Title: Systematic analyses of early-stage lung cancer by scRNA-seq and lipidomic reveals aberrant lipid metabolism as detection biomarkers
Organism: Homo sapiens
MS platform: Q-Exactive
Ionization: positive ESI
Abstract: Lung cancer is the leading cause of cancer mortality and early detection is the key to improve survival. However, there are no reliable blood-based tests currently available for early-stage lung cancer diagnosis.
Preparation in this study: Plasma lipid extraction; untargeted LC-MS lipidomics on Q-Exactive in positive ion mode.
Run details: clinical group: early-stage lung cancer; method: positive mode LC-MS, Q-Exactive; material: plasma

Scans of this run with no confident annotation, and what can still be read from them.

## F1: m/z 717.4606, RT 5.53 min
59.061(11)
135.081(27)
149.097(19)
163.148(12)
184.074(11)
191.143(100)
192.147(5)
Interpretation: Likely Antioxidant TH-1790, Cc1cc(C(C)(C)C)c(O)c(C)c1Cn1c(=O)n(Cc2c(C)cc(C(C)(C)C)c(O)c2C)c(=O)n(Cc2c(C)cc(C(C)(C)C)c(O)c2C)c1=O (C42H57N3O6, [M+NH4]+).
Structure candidates for C42H57N3O6 [M+NH4]+, most likely first: Antioxidant TH-1790, Cc1cc(C(C)(C)C)c(O)c(C)c1Cn1c(=O)n(Cc2c(C)cc(C(C)(C)C)c(O)c2C)c(=O)n(Cc2c(C)cc(C(C)(C)C)c(O)c2C)c1=O (80%) | something else (20%)
Assigned peaks: m/z 59.061 C2H7N2+ | m/z 135.081 C9H11O+ | m/z 149.097 C10H13O+ | m/z 163.148 C12H19+ | m/z 191.143 C13H19O+ from *Cc1c(C)cc(C(C)(C)C)c(O)c1C

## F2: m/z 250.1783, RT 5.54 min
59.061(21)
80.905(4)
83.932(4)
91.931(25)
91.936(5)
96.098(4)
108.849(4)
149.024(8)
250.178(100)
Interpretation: The ion is C13H25NNaO2+. This ion alone may not settle the call.

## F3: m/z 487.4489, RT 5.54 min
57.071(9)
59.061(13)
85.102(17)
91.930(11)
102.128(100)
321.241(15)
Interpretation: Small ions: 102.128 C6H16N+, 85.102 C6H13+, 59.061 C2H7N2+, 57.071 C4H9+. Candidate ion formulas, none certain: C28H59N2O4+ 0.24. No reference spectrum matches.
